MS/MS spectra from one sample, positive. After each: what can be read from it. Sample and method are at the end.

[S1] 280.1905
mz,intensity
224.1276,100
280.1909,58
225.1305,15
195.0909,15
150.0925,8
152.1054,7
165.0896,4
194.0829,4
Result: Neutral losses: C4H8 to 224.1276. Ion C16H26NO3+, likely [M+H]+ of C16H25NO3; structure open. This scan alone may not settle the call. Elutes at 6.0 min.
Chance of each structure for C16H25NO3 [M+H]+: 38% Axomadol, COc1cccc(C2(O)CC(O)CCC2CN(C)C)c1; 62% other

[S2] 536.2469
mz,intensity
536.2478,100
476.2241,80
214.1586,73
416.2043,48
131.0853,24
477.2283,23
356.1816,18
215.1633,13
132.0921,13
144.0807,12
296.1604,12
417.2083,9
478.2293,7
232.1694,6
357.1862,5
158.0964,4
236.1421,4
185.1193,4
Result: Small ions: 158.0964 C11H12N+, 144.0807 C10H10N+, 131.0853 C10H11+. Elutes at 5.3 min.

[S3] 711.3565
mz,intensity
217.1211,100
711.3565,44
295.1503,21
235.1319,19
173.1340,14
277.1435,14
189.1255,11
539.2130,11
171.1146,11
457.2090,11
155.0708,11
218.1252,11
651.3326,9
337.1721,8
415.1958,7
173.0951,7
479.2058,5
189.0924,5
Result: Small ions: 155.0708 C8H11O3+. Elutes at 6.7 min.

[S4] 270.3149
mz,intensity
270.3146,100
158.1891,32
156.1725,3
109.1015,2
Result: Composition C18H40N+; not identified further. This scan alone may not settle the call. Elutes at 5.7 min.

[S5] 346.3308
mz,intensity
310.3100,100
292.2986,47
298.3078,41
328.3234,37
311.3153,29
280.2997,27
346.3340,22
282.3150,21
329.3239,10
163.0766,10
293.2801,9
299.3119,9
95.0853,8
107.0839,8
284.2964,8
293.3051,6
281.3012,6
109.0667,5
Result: Neutral losses: 2 H2O to 310.3100, 3 H2O to 292.2986, CH2O2 + H2O to 282.3150. Composition C20H44NO3+; not identified further. This scan alone may not settle the call. Elutes at 6.1 min.

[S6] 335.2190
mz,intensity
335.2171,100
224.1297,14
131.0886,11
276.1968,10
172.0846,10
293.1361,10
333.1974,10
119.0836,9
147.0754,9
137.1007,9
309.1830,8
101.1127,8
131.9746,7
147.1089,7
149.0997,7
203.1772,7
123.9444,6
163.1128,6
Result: Neutral losses: C5H8O4 to 203.1772. Tentative composition C18H32NaO4+. Elutes at 5.5 min.

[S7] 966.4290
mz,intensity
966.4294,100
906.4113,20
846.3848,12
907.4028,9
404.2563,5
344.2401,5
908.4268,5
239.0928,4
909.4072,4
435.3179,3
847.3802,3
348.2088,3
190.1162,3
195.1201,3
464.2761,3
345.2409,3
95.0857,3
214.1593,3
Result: Neutral losses: C2H4O2 to 906.4113. Small ions: 95.0857 C7H11+. Elutes at 6.0 min.

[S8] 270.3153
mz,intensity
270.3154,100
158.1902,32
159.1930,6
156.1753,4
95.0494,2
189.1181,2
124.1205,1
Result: Composition C18H40N+; not identified further. Likely class: Organonitrogen compounds. This scan alone may not settle the call. Elutes at 5.8 min.

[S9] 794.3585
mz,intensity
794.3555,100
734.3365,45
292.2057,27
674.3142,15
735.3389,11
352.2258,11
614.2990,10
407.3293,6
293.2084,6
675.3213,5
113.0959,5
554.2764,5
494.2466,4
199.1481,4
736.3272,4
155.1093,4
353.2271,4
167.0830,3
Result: Neutral losses: C2H4O2 to 734.3365. Elutes at 5.7 min.

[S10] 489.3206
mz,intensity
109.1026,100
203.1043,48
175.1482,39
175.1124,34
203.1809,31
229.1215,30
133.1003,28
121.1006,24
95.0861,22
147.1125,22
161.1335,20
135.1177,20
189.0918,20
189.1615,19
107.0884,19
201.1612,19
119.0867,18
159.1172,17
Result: Fragment formulas: 229.1215 C15H17O2+, 175.1482 C13H19+, 175.1124 C12H15O+, 133.1003 C10H13+. Tentative composition C29H45O6+. Elutes at 5.0 min.

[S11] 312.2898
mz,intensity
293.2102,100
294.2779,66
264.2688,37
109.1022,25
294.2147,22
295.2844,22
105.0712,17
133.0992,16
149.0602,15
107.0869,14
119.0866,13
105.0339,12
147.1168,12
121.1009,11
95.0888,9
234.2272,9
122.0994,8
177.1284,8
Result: Composition C19H38NO2+; not identified further. Elutes at 5.7 min.

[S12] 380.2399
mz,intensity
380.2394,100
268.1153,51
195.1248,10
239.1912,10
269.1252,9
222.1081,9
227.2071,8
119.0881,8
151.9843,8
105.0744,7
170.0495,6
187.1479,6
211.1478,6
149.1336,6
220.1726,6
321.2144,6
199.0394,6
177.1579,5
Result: Tentative composition C19H35NNaO5+. This scan alone may not settle the call. Elutes at 6.5 min.

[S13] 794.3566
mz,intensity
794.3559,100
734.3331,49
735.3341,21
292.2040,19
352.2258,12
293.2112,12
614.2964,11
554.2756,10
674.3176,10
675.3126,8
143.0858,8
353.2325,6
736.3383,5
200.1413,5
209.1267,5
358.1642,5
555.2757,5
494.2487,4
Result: Neutral losses: C2H4O2 to 734.3331, C6H12O6 to 614.2964. Small ions: 143.0858 C11H11+. Elutes at 5.8 min.

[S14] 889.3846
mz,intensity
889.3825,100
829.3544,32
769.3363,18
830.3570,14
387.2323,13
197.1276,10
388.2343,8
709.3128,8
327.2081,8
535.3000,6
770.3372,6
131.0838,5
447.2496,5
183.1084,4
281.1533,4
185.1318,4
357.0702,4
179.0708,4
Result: Tentative composition C43H62NaO18+. This scan alone may not settle the call. Elutes at 6.3 min.

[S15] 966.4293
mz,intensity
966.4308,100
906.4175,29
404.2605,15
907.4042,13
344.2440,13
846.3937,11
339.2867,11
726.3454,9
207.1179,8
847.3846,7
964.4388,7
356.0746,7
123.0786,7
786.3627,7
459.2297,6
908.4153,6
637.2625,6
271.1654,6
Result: Unknown. Elutes at 6.0 min.

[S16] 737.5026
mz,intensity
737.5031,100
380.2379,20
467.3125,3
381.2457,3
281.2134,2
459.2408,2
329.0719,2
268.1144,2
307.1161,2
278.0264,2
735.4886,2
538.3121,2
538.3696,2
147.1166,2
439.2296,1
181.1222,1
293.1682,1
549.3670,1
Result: Tentative composition C36H74NaO13+. Another ion of the same compound would help confirm this. Elutes at 6.4 min.

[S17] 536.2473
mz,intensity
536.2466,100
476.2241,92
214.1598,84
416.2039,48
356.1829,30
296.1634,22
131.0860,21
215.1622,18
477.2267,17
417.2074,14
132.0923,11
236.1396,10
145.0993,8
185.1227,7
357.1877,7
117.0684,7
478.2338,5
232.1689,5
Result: Neutral losses: C6H12O6 to 356.1829. Small ions: 131.0860 C10H11+. Elutes at 5.2 min.

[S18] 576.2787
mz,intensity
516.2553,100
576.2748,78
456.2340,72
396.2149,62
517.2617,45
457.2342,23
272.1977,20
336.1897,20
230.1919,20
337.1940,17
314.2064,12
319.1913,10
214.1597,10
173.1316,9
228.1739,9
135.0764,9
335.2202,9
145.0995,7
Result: Neutral losses: C6H12O6 to 396.2149. Small ions: 173.1316 C13H17+. Elutes at 5.4 min.

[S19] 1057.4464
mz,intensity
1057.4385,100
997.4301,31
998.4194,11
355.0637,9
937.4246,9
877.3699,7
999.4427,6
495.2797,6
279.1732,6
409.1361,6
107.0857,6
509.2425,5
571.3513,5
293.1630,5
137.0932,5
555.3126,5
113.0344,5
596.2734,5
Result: Small ions: 113.0344 C4H5N2O2+, 107.0857 C8H11+. Elutes at 5.9 min.

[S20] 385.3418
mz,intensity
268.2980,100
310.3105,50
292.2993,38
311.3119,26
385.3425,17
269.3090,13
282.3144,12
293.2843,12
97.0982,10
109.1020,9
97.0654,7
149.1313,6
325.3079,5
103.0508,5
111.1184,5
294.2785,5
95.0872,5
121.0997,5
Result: Neutral losses: C2H5NO2 to 310.3105. Tentative composition C22H45N2O3+. This scan alone may not settle the call. Elutes at 6.6 min.

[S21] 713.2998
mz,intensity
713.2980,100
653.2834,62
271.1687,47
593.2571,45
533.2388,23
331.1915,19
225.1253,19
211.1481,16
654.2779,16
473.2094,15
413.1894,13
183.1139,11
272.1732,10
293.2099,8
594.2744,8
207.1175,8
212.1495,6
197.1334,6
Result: Neutral losses: C6H12O6 to 533.2388. Tentative composition C32H50NaO16+. This scan alone may not settle the call. Elutes at 5.4 min.

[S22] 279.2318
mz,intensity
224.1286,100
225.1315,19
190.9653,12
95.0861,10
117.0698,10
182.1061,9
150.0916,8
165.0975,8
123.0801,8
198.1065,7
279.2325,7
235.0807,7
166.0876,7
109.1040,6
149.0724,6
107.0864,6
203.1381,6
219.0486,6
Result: Composition C18H31O2+; not identified further. Some main peaks are unassigned, so the spectrum may be mixed. Elutes at 6.0 min.

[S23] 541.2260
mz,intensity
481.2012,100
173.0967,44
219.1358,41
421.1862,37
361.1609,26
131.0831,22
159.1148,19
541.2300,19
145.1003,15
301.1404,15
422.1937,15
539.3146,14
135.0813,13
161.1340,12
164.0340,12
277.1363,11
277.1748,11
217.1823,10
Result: Tentative composition C24H38NaO12+. This scan alone may not settle the call. Elutes at 5.1 min.

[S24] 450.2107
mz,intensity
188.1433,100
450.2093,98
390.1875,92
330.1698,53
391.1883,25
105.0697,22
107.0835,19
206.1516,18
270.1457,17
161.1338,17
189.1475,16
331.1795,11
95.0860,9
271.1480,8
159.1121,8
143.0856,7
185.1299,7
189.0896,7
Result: Small ions: 143.0856 C11H11+, 105.0697 C8H9+, 95.0860 C7H11+. Elutes at 5.0 min.

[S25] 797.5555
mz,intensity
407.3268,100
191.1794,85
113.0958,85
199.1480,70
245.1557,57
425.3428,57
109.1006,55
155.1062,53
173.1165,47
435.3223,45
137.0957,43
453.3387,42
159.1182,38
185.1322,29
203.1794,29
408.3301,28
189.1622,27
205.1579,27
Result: Small ions: 109.1006 C8H13+. Elutes at 5.7 min.

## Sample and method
Species: Atta texana
Instrument: maXis
This injection: extract: dichloromethane-methanol (2:1); material: fungus garden; method: C18 reversed phase LC, maXis Q-TOF, ESI positive; setting: fungus garden layer B
Dataset: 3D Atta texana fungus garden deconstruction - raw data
